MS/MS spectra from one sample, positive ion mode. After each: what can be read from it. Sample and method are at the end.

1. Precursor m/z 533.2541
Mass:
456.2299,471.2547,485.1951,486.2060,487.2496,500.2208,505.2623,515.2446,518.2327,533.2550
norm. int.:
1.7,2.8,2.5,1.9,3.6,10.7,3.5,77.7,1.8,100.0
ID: C33H33N4O3+; most likely C33H32N4O3 as [M+H]+. No structure assigned. Estimated probability 0.81. Elutes at 11.4 min.
Assigned peaks: 487.2496: C32H31N4O+ (CH2O2 lost); 500.2208: C32H28N4O2+•; 505.2623: C32H33N4O2+ (CO lost); 515.2446: C33H31N4O2+ (H2O lost); 533.2550: C33H33N4O3+ (precursor)

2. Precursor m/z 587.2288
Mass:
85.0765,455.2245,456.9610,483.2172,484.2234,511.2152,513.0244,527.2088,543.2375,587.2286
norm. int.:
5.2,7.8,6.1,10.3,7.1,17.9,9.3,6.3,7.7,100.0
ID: Best ion formula, uncertain: C35H31N4O5+. A better scan would help confirm this. Elutes at 11.4 min.

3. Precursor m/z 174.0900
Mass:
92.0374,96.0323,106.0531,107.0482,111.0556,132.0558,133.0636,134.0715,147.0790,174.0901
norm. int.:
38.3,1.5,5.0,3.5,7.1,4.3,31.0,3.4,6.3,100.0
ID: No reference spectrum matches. No confident formula. Neutral losses: HCN to 147.0790. Fragments with one fitting formula: 134.0715 C7H8N3+, 132.0558 C7H6N3+. Elutes at 11.4 min.

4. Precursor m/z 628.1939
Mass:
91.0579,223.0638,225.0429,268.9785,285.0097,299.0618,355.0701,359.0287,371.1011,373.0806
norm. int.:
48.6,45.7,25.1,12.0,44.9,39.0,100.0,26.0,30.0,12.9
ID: Likely siloxane background ion. Estimated probability 0.95. Elutes at 11.4 min.

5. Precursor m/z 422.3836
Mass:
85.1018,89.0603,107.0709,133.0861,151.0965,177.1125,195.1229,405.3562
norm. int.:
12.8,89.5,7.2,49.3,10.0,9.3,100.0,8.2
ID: [M+NH4]+ of C23H48O5; a weak lead is 2-[2-[2-(2-pentadecoxyethoxy)ethoxy]ethoxy]ethanol, CCCCCCCCCCCCCCCOCCOCCOCCOCCO or something close to it. Class: Organooxygen compounds. Estimated probability 0.51. Elutes at 11.5 min.
Assigned peaks: 85.1018: C6H13+; 107.0709: C4H11O3+; 151.0965: C6H15O4+; 195.1229: C8H19O5+
Candidates for C23H48O5 [M+NH4]+, with the chance of each: 2-[2-[2-(2-pentadecoxyethoxy)ethoxy]ethoxy]ethanol, CCCCCCCCCCCCCCCOCCOCCOCCOCCO: 0.51; none of these: 0.49

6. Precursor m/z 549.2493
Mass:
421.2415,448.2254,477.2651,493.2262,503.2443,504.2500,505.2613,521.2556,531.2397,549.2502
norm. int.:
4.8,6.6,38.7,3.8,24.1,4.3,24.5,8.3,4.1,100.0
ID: Best ion formula, uncertain: C33H33N4O4+. Estimated probability 0.58. Elutes at 11.5 min.
Assigned peaks: 421.2415: C28H29N4+; 477.2651: C31H33N4O+ (C2O3 lost); 493.2262: C30H29N4O3+ (C3H4O lost); 503.2443: C32H31N4O2+ (CH2O2 lost); 505.2613: C32H33N4O2+ (CO2 lost); 521.2556: C32H33N4O3+ (CO lost); 531.2397: C33H31N4O3+ (H2O lost); 549.2502: C33H33N4O4+ (precursor)
Candidates for C33H32N4O4 [M+H]+, with the chance of each: C=Cc1c(C)c2cc3nc4c5c6[nH]c(cc7nc(cc1[nH]2)C(C)=C7CC)c(C)c6C(=O)OC5(O)C(=O)CCC4C3C: 0.09; C=CC1=C(C)c2cc3[nH]c(c4c5[nH]c(cc6nc(cc1n2)C(C)=C6CC)c(C)c5C(=O)OC4=O)C(CCC=O)C3C (in silico): 0.05; none of these: 0.86

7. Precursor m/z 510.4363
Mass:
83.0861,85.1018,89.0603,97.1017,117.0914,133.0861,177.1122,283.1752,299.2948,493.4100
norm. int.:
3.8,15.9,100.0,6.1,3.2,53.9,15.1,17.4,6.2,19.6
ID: [M+NH4]+ of C27H56O7; a weak lead is CCCCCCCCCCCCCCCOCCOCCOCCOCCOCCOCCO or something close to it. Class: Organooxygen compounds. Estimated probability 0.51. Elutes at 11.5 min.
Assigned peaks: 85.1018: C6H13+; 97.1017: C7H13+; 283.1752: C12H27O7+; 493.4100: C27H57O7+ (NH3 lost)
Candidates for C27H56O7 [M+NH4]+, with the chance of each: CCCCCCCCCCCCCCCOCCOCCOCCOCCOCCOCCO: 0.51; none of these: 0.49

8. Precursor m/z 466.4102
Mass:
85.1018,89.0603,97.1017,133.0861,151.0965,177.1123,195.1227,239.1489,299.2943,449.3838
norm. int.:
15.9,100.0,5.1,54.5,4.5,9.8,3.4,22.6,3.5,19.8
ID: [M+NH4]+ of C25H52O6; a weak lead is CCCCCCCCCCCCCCCOCCOCCOCCOCCOCCO or something close to it. Estimated probability 0.54. Elutes at 11.5 min.
Assigned peaks: 85.1018: C6H13+; 97.1017: C7H13+; 151.0965: C6H15O4+; 239.1489: C10H23O6+; 449.3838: C25H53O6+ (NH3 lost)
Candidates for C25H52O6 [M+NH4]+, with the chance of each: CCCCCCCCCCCCCCCOCCOCCOCCOCCOCCO: 0.54; none of these: 0.46

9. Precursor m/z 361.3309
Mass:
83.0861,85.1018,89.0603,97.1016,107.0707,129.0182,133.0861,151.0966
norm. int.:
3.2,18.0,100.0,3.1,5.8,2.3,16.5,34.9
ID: Likely 2-[2-(2-pentadecoxyethoxy)ethoxy]ethanol, CCCCCCCCCCCCCCCOCCOCCOCCO or a close isomer (C21H44O4, [M+H]+). Class: Organooxygen compounds. Estimated probability 0.74. Elutes at 11.5 min.
Assigned peaks: 85.1018: C6H13+; 107.0707: C4H11O3+; 151.0966: C6H15O4+
Candidates for C21H44O4 [M+H]+, with the chance of each: 2-[2-(2-pentadecoxyethoxy)ethoxy]ethanol, CCCCCCCCCCCCCCCOCCOCCOCCO: 0.74; none of these: 0.26

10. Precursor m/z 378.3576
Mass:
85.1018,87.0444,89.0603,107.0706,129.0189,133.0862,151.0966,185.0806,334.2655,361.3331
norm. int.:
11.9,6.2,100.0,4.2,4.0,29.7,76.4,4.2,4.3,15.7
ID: [M+NH4]+ of C21H44O4; a weak lead is 2-[2-(2-pentadecoxyethoxy)ethoxy]ethanol, CCCCCCCCCCCCCCCOCCOCCOCCO or something close to it. Class: Organooxygen compounds. Estimated probability 0.65. Elutes at 11.6 min.
Assigned peaks: 85.1018: C6H13+; 87.0444: C4H7O2+; 107.0706: C4H11O3+; 151.0966: C6H15O4+; 361.3331: C21H45O4+ (NH3 lost)
Candidates for C21H44O4 [M+NH4]+, with the chance of each: 2-[2-(2-pentadecoxyethoxy)ethoxy]ethanol, CCCCCCCCCCCCCCCOCCOCCOCCO: 0.65; none of these: 0.35

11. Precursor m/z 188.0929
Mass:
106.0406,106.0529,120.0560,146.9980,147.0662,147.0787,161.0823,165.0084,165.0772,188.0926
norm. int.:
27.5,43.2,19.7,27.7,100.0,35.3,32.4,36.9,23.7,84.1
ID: Composition C9H10N5+; not identified further. A better scan would help confirm this. Estimated probability 0.98. Elutes at 11.6 min.
Assigned peaks: 106.0406: C5H4N3+ (C4H6N2 lost); 106.0529: C6H6N2+•; 120.0560: C6H6N3+ (C3H4N2 lost); 147.0662: C7H7N4+ (C2H3N lost); 161.0823: C8H9N4+ (HCN lost); 188.0926: C9H10N5+ (precursor)

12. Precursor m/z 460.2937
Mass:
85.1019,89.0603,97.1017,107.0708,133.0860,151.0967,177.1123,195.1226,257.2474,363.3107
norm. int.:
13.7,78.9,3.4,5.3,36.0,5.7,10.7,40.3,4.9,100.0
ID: Likely CCCCCCCCCCCCOCCOCCOCCOCCOS(=O)(=O)O or a close isomer (C20H42O8S, [M+NH4]+). Class: Organic sulfuric acids and derivatives. Estimated probability 0.75. Elutes at 11.6 min.
Assigned peaks: 85.1019: C6H13+; 89.0603: C4H9O2+; 107.0708: C4H11O3+; 133.0860: C6H13O3+; 151.0967: C6H15O4+; 177.1123: C8H17O4+; 195.1226: C8H19O5+; 257.2474: C16H33O2+; 363.3107: C20H43O5+ (H3NO3S lost)
Candidates for C20H42O8S [M+NH4]+, with the chance of each: CCCCCCCCCCCCOCCOCCOCCOCCOS(=O)(=O)O: 0.75; none of these: 0.25

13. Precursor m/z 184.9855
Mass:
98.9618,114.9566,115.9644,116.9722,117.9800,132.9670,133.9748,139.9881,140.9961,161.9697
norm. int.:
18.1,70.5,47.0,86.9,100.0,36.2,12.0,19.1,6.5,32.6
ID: Likely inorganic or metal-containing ion. Estimated probability 0.80. Elutes at 11.6 min.

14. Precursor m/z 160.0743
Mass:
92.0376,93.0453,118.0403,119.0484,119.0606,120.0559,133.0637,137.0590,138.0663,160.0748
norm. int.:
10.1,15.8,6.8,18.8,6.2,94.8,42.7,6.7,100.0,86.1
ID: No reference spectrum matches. No confident formula. Neutral losses: HCN to 133.0637. Fragments with one fitting formula: 120.0559 C6H6N3+, 119.0606 C7H7N2+, 118.0403 C6H4N3+, 93.0453 C5H5N2+. Elutes at 11.7 min.

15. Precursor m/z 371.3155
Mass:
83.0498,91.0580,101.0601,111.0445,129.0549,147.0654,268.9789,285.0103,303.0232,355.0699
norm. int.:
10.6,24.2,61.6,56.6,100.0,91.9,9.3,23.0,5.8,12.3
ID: Likely Di(2-ethylhexyl) adipate, CCCCC(CC)COC(=O)CCCCC(=O)OCC(CC)CCCC (C22H42O4, [M+H]+). Class: Fatty Acyls. Estimated probability 0.74. Elutes at 11.8 min.
Assigned peaks: 83.0498: C5H7O+; 101.0601: C5H9O2+; 111.0445: C6H7O2+; 129.0549: C6H9O3+; 147.0654: C6H11O4+
Candidates for C22H42O4 [M+H]+, with the chance of each: Di(2-ethylhexyl) adipate, CCCCC(CC)COC(=O)CCCCC(=O)OCC(CC)CCCC: 0.74; Dioctyl adipate, CCCCCCCCOC(=O)CCCCC(=O)OCCCCCCCC: 0.07; none of these: 0.19

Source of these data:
Source given for the study: environmental samples
Instrument: Q Exactive
Study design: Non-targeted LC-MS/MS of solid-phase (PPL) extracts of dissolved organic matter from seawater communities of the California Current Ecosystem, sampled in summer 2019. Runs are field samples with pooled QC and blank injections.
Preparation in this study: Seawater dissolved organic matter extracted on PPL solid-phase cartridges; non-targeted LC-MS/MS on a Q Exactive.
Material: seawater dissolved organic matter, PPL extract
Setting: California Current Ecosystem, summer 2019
Extract: PPL solid-phase extraction
Dataset: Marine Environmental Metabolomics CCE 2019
